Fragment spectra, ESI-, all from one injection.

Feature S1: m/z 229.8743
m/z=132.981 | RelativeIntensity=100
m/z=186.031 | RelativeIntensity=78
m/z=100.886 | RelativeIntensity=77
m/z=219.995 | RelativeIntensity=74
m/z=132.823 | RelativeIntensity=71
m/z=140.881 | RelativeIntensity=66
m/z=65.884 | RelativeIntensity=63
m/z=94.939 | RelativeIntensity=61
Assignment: Likely inorganic or metal-containing ion. The spectrum may be mixed. tR 0.6 min. Collision energy 35.

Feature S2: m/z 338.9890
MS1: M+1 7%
m/z=96.969 | RelativeIntensity=100 | assignment=H2O4P-
m/z=78.959 | RelativeIntensity=41 | assignment=O3P-
m/z=241.012 | RelativeIntensity=15 | assignment=C6H10O8P-
m/z=145.930 | RelativeIntensity=13
m/z=101.941 | RelativeIntensity=12
m/z=338.988 | RelativeIntensity=9 | assignment=C6H13O12P2- precursor
m/z=158.925 | RelativeIntensity=7
m/z=300.758 | RelativeIntensity=7
m/z=65.948 | RelativeIntensity=7
m/z=325.653 | RelativeIntensity=6
m/z=222.751 | RelativeIntensity=6
m/z=60.965 | RelativeIntensity=5
m/z=325.159 | RelativeIntensity=5
m/z=240.921 | RelativeIntensity=5
m/z=68.090 | RelativeIntensity=5
m/z=164.942 | RelativeIntensity=5
m/z=154.888 | RelativeIntensity=5
Assignment: Tentative composition C6H13O12P2-. This spectrum alone may not be enough to confirm it. tR 1.3 min. Collision energy 35.
Candidates, with the chance of each: 1,6-di-O-phosphono-fructose, O=C(COP(=O)(O)O)C(O)C(O)C(O)COP(=O)(O)O as [M-H]-: 27%; Dihydroxyacetone phosphate, O=C(CO)COP(=O)(O)O as [2M-H]-: 14%; Fosfructose, O=P(O)(O)OCC1OC(O)(COP(=O)(O)O)C(O)C1O as [M-H]-: 10%; none of these: 49%

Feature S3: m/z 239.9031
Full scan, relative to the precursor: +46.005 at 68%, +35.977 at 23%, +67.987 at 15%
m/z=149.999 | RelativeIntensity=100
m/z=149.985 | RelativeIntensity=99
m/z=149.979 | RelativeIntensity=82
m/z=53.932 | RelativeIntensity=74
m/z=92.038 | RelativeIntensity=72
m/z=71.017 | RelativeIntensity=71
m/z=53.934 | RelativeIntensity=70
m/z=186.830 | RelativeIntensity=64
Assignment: Likely inorganic or metal-containing ion. tR 1.5 min. Collision energy 35.

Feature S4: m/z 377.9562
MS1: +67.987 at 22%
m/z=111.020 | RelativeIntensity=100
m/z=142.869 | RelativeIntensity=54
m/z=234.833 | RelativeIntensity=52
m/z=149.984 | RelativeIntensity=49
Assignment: Likely inorganic or metal-containing ion. tR 2.5 min. Collision energy 35.

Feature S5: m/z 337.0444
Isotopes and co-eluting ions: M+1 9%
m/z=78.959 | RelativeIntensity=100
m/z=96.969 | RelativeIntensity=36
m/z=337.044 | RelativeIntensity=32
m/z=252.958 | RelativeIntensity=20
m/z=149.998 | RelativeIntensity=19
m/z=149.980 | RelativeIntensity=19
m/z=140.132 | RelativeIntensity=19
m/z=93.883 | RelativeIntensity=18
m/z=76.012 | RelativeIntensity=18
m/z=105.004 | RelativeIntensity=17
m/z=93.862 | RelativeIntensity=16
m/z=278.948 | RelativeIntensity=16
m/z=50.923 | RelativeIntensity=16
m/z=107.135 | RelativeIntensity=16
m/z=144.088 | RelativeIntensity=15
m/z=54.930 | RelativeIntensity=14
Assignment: Tentative composition C10H14N2O9P-. tR 3.3 min. Collision energy 35.

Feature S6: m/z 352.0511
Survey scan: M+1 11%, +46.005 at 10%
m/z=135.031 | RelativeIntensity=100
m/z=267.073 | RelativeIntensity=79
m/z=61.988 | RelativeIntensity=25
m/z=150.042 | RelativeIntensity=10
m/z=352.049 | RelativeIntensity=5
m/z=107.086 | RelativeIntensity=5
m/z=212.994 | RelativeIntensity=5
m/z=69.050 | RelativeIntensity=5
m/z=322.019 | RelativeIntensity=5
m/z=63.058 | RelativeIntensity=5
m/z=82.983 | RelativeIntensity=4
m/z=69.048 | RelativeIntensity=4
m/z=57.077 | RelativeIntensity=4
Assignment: No confident match or formula. tR 3.9 min. Collision energy 35.

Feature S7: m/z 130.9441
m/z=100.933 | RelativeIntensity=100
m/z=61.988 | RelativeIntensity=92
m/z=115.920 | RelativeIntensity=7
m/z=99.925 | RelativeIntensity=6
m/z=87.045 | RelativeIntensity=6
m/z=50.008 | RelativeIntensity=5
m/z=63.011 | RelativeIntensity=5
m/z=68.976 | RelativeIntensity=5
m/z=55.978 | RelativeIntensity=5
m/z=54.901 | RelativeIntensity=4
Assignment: Likely inorganic or metal-containing ion. The spectrum may be mixed. tR 5.3 min. Collision energy 35.

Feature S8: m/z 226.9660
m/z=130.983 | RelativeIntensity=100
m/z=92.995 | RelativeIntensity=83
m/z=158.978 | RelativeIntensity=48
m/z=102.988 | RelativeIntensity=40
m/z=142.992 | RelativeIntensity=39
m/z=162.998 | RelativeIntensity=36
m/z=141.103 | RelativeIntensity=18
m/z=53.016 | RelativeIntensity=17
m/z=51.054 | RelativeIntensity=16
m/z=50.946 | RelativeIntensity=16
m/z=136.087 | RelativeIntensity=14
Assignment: No annotation. The spectrum may be mixed. tR 5.8 min. Collision energy 35.

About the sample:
Organism: Vibrio cholerae
MS platform: Thermo Fusion Orbitrap
Sample: method: rp neg; strain: N16961 background; material: bacterial cells; sample source: Bacterial origin; factor: mutanat
Data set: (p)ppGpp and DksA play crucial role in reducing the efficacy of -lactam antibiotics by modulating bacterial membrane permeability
